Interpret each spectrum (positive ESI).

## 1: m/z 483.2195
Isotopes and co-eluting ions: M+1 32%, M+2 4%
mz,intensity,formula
419.226,100,
463.214,86,C26H28FN4O3+
445.205,60,
483.224,39,C26H29F2N4O3+ precursor
399.220,29,
465.207,19,
420.230,16,
464.217,16,
439.233,15,C25H29F2N4O+
375.163,13,
91.055,11,
446.205,10,
425.200,10,C23H26FN4O3+
443.207,8,
393.176,7,
400.220,6,
334.098,5,
477.225,5,
466.207,4,
440.239,3,
308.115,2,
123.082,2,
409.790,2,
243.836,2,
176.850,2,
221.126,2,
199.838,2,
Interpretation: Best ion formula, uncertain: C26H29F2N4O3+. Confidence 0.58. Eluted at 724 s. Collision energy 30.
Chance of each structure for C26H28F2N4O3 [M+H]+: CC1CN(c2c(F)c(NCc3ccccc3)c3c(=O)c(C(=O)O)cn(C4CC4)c3c2F)CC(C)N1, p=16% | something else, p=84%

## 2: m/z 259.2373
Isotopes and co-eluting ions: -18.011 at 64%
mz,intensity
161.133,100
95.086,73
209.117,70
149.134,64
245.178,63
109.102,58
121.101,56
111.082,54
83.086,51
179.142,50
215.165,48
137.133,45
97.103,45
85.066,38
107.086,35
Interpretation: Best ion formula, uncertain: C14H31N2O2+. A better scan would help confirm this. Eluted at 724 s. Collision energy 30.

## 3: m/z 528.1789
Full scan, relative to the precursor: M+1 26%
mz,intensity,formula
160.043,100,C6H10NO2S+
174.059,74,C7H12NO2S+
309.128,45,
128.052,18,C6H10NS+
176.071,17,C10H10NO2+
263.122,16,C14H19N2OS+
172.042,12,C7H10NO2S+
217.063,9,
392.128,8,C18H22N3O5S+
136.076,8,C8H10NO+
148.075,7,
307.112,6,
120.081,6,C8H10N+
177.102,6,C10H13N2O+
91.055,6,C7H7+
140.144,5,C9H18N+
449.205,4,
425.932,4,
104.053,4,C4H10NS+
128.948,4,
306.872,3,
Interpretation: C26H30N3O7S+; most likely C26H29N3O7S as [M+H]+. No structure assigned. Confidence 0.74. Eluted at 724 s. Collision energy 30.
Chance of each structure for C26H29N3O7S [M+H]+: CC1(C)SC(C(NC(=O)Cc2ccccc2)C(=O)O)N(C(=O)CNC(=O)Cc2ccccc2)C1C(=O)O, p=30% | something else, p=70%

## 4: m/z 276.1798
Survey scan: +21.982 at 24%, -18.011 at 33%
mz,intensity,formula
213.150,100,C12H21O3+
235.169,75,
71.086,75,C5H11+
195.137,48,
212.164,47,C12H22NO2+
123.080,41,C8H11O+
223.133,40,C13H19O3+
127.076,38,C7H11O2+
109.066,38,C7H9O+
72.935,36,
57.071,36,C4H9+
Interpretation: Best ion formula, uncertain: C13H26NO5+. Confidence 0.74. Eluted at 725 s. Collision energy 30.
Chance of each structure for C13H22O5 [M+NH4]+: octyl alpha-ketoglutarate, CCCCCCCCOC(=O)C(=O)CCC(=O)O, p=14% | something else, p=86%

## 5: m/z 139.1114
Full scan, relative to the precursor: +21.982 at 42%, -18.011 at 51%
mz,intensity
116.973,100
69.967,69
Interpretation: Ion formula C9H15O+; adduct and structure open. A better scan would help confirm this. Eluted at 726 s. Collision energy 30.

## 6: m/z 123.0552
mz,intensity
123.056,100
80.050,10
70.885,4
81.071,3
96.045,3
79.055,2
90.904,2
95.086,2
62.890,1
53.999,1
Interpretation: Ion formula C6H7N2O+; adduct and structure open. A better scan would help confirm this. Eluted at 727 s. Collision energy 30.

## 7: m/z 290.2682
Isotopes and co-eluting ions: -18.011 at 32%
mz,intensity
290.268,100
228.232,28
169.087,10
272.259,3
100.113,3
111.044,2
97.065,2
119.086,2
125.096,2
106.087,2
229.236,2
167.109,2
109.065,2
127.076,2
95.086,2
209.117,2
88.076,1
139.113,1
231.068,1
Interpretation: Neutral losses: H2O to 272.259. Fragments with one fitting formula: 106.087 C4H12NO2+, 88.076 C4H10NO+. Eluted at 727 s. Collision energy 30.

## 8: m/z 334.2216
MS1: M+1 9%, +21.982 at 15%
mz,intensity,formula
228.232,100,C14H30NO+
97.065,98,C6H9O+
316.265,76,
95.086,50,C7H11+
58.066,50,C3H8N+
123.080,50,C8H11O+
316.110,44,
69.071,43,C5H9+
210.939,41,
117.075,41,
137.096,41,C9H13O+
107.086,40,C8H11+
149.035,40,
68.077,37,
113.060,36,C6H9O2+
103.989,36,
135.969,36,
81.019,34,CH5O4+
Interpretation: Best ion formula, uncertain: C16H32NO6+. Confidence 0.61. Eluted at 728 s. Collision energy 30.

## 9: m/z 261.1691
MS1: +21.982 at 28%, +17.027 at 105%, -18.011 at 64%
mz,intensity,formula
161.133,100,C12H17+
179.142,70,
189.129,43,C13H17O+
207.138,40,C13H19O2+
243.159,23,C13H23O4+
95.086,23,C7H11+
93.034,21,C6H5O+
111.044,19,C6H7O2+
81.071,18,C6H9+
123.082,17,C8H11O+
57.071,15,C4H9+
137.131,15,
107.086,13,C8H11+
139.075,13,C8H11O2+
225.151,12,
109.066,12,C7H9O+
83.087,12,
69.071,12,C5H9+
135.117,12,C10H15+
147.118,12,C11H15+
65.039,11,C5H5+
171.117,11,C13H15+
252.056,10,
113.060,10,C6H9O2+
169.087,10,
197.154,9,C12H21O2+
105.070,9,C8H9+
Interpretation: [M+H]+ of C13H24O5; a weak lead is 3-hydroxytridecanedioic acid, O=C(O)CCCCCCCCCC(O)CC(=O)O or something close to it. Confidence 0.50. Eluted at 728 s. Collision energy 30.
Chance of each structure for C13H24O5 [M+H]+: 3-hydroxytridecanedioic acid, O=C(O)CCCCCCCCCC(O)CC(=O)O, p=38% | 2-hydroxytridecanedioic acid, O=C(O)CCCCCCCCCCC(O)C(=O)O, p=4% | something else, p=58%

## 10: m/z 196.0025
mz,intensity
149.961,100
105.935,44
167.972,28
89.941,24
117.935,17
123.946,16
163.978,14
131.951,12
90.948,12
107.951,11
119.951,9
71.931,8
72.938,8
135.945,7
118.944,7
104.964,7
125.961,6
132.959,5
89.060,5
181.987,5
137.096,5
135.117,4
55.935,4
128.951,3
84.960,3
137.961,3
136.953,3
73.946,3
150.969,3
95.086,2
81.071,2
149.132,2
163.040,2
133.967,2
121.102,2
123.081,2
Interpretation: Likely inorganic or metal-containing ion. Confidence 0.80. Eluted at 728 s. Collision energy 30.

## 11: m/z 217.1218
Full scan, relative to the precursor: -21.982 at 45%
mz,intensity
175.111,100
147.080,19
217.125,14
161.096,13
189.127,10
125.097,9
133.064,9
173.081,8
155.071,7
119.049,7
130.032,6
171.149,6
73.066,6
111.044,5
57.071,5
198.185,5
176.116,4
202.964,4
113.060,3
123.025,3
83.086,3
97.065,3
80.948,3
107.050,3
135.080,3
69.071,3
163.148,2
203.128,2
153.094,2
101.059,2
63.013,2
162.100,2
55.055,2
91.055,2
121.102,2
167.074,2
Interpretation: Ion formula C14H17O2+; adduct and structure open. Eluted at 728 s. Collision energy 30.

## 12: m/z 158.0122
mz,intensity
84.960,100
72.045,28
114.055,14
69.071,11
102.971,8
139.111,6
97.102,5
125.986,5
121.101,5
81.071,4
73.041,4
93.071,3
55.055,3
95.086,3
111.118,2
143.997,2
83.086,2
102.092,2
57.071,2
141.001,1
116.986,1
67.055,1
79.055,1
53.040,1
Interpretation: Unknown. Eluted at 729 s. Collision energy 30.

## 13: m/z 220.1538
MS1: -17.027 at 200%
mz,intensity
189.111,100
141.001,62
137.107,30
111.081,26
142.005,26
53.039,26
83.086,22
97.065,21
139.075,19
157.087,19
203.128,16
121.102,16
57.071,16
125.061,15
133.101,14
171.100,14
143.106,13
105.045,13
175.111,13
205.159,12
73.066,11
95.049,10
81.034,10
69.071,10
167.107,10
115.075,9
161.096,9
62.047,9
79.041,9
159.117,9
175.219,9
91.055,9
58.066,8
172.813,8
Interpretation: C10H22NO4+; most likely C10H18O4 as [M+NH4]+. No structure assigned. Eluted at 730 s. Collision energy 30.

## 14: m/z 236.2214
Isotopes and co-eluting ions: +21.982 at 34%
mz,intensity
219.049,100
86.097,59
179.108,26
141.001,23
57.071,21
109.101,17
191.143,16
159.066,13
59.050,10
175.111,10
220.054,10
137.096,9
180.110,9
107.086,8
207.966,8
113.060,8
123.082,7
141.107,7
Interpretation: No annotation. Eluted at 732 s. Collision energy 30.

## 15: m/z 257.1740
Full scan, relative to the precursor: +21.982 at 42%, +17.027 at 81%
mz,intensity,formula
161.133,100,C12H17+
243.158,93,
179.144,82,C12H19O+
91.055,72,C7H7+
207.137,48,
95.086,33,C7H11+
189.129,31,
81.071,25,C6H9+
137.133,22,C10H17+
119.086,20,C9H11+
121.102,19,C9H13+
193.159,19,C13H21O+
133.101,19,C10H13+
171.117,19,C13H15+
175.149,18,C13H19+
147.118,18,C11H15+
123.082,18,C8H11O+
111.081,17,C7H11O+
221.154,17,C14H21O2+
97.065,17,C6H9O+
57.071,15,C4H9+
225.151,14,
69.071,14,
135.117,12,C10H15+
109.101,12,C8H13+
239.167,11,
101.060,11,C5H9O2+
85.065,11,C5H9O+
58.066,9,
99.081,9,C6H11O+
93.071,9,C7H9+
113.097,8,C7H13O+
153.128,7,C10H17O+
83.086,7,C6H11+
62.979,7,
Interpretation: Tentatively the lipid FA 13:2;O2 methyl ester (C14H24O4, [M+H]+). Confidence 0.54. Eluted at 733 s. Collision energy 30.

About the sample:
Species: Homo sapiens
MS platform: Agilent 6545 QTOF
Preparation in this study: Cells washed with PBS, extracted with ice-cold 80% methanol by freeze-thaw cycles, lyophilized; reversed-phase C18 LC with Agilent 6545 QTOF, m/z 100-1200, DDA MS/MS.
Sample metadata: material: breast cancer cells; genotype: KDM2B knockdown (shKDM2B); extract: 80% methanol; strain: MDA-MB-231; chromatography: Reversed phase; Agilent InfityLab Poroshell 120 SB-C18 (100 x 2.1mm, 2.7um)
Project: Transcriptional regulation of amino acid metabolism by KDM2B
